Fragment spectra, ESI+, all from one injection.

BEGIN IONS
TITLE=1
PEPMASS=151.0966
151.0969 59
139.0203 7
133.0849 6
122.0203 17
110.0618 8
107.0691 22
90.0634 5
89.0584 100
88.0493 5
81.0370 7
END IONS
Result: Ion formula C6H15O4+; adduct and structure open. A better scan would help confirm this. tR 1.1 min.

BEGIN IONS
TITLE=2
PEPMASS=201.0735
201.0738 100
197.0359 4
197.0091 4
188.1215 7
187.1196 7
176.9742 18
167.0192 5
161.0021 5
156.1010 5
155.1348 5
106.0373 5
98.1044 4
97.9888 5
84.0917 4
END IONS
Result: Likely inorganic or metal-containing ion. A better scan would help confirm this. tR 1.5 min.

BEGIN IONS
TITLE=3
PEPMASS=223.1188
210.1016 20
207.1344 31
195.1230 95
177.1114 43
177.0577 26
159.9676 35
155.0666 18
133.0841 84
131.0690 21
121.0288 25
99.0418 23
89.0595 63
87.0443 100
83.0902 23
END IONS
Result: Best ion formula, uncertain: C9H19O6+. A better scan would help confirm this. Some main peaks are unassigned, so the spectrum may be mixed. tR 0.8 min.

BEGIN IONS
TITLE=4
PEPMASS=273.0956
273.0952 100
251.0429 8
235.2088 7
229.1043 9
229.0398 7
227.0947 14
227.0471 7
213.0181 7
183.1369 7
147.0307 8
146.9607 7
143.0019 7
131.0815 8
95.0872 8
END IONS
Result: Losses from the precursor: CO2 to 229.1043. No confident formula. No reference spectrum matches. tR 0.9 min.

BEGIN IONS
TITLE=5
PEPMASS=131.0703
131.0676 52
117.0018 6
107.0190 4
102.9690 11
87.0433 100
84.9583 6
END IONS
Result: By mass alone: 87.0433 C4H7O2+. Tentative formulas, best first: C6H11O3+ (score 0.75, explains 34%). If right, neutral C6H10O3, [M+H]+. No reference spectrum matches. tR 0.6 min.

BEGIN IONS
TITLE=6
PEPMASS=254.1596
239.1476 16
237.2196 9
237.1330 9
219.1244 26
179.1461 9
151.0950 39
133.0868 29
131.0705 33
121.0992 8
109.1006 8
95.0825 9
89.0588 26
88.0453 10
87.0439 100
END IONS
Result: Best ion formula, uncertain: C10H24NO6+. tR 0.8 min.
Possible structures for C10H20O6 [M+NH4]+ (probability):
OCCOC=COCCOCCOCCO (0.13)
none of these (0.87)
Peaks:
87.0439 C4H7O2+ loss of C6H17NO4
89.0588 C4H9O2+ loss of C6H15NO4
109.1006 C8H13+ loss of C2H11NO6
131.0705 C6H11O3+ loss of C4H13NO3
133.0868 C6H13O3+ loss of C4H11NO3
237.1330 C10H21O6+ loss of NH3

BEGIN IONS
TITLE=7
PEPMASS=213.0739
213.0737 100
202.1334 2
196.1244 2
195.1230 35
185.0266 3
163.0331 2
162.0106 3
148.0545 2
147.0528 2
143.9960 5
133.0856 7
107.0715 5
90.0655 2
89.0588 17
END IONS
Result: Best ion formula, uncertain: C8H14NaO5+. This ion alone may not settle the call. tR 0.9 min.

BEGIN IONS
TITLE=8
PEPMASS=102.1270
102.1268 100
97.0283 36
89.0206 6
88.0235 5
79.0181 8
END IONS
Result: Ion formula C6H16N+; adduct and structure open. A better scan would help confirm this. tR 0.8 min.

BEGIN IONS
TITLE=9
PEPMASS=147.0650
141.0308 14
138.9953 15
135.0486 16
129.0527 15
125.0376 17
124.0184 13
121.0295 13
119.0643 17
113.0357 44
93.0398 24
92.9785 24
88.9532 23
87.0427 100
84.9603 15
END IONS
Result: Ion formula C6H11O4+; adduct and structure open. Some main peaks are unassigned, so the spectrum may be mixed. tR 0.8 min.

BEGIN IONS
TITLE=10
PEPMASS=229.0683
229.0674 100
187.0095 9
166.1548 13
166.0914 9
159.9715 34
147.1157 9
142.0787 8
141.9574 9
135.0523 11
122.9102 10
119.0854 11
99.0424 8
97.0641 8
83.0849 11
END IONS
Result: By mass alone: 83.0849 C6H11+. No confident formula. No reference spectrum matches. tR 0.8 min.

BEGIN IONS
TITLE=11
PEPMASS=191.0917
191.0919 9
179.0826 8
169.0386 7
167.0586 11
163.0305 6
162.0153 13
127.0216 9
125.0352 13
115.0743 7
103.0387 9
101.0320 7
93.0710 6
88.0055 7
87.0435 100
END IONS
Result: Ion C8H15O5+, likely [M+H]+ of C8H14O5; structure open. tR 0.9 min.
Possible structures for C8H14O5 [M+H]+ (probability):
Diethylene glycol diacetate, CC(=O)OCCOCCOC(C)=O (0.20)
CC(O)CC(=O)OC(C)CC(=O)O (0.03)
none of these (0.77)
Peaks:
87.0435 C4H7O2+ loss of C4H8O3
103.0387 C4H7O3+ loss of C4H8O2
115.0743 C6H11O2+ loss of C2H4O3
191.0919 C8H15O5+ precursor

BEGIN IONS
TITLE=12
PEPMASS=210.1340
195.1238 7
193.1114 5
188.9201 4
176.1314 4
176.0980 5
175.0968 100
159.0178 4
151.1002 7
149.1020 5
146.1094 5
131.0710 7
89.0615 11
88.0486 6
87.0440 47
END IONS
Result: Best ion formula, uncertain: C8H20NO5+. The call may need more than this one scan. tR 1.2 min.
Possible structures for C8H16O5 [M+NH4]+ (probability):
2-[2-[2-(2-hydroxyethoxy)ethoxy]ethoxy]acetaldehyde, O=CCOCCOCCOCCO (0.11)
1,4,7,10-tetraoxacyclododecan-2-ol, OC1COCCOCCOCCO1 (0.04)
2-[2-(2-hydroxyethoxy)ethoxy]ethyl acetate, CC(=O)OCCOCCOCCO (0.03)
none of these (0.82)
Peaks:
87.0440 C4H7O2+ loss of C4H13NO3
131.0710 C6H11O3+ loss of C2H9NO2
175.0968 C8H15O4+ loss of H2O + NH3

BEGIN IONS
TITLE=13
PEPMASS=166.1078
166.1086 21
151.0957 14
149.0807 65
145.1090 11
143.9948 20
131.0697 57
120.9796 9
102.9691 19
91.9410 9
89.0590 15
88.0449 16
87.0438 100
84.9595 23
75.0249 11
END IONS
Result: Best ion formula, uncertain: C6H16NO4+. A better scan would help confirm this. tR 1.2 min.
Peaks:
87.0438 C4H7O2+ loss of C2H9NO2
89.0590 C4H9O2+ loss of C2H7NO2
131.0697 C6H11O3+ loss of H2O + NH3
149.0807 C6H13O4+ loss of NH3
166.1086 C6H16NO4+ precursor

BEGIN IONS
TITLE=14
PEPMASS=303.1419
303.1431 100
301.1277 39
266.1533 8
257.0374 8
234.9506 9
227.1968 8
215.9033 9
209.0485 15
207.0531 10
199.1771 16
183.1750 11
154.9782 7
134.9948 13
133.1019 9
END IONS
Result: By mass alone: 133.1019 C10H13+. No confident formula. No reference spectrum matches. tR 1.0 min.

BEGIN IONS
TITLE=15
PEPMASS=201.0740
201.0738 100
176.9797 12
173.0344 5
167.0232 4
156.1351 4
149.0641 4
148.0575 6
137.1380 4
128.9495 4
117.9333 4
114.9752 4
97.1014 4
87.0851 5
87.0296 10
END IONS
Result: Likely inorganic or metal-containing ion. A better scan would help confirm this. tR 0.6 min.

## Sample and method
Instrument: maXis
This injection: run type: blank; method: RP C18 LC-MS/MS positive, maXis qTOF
Dataset: AMG 500 antibiotics 09222016
MassIVE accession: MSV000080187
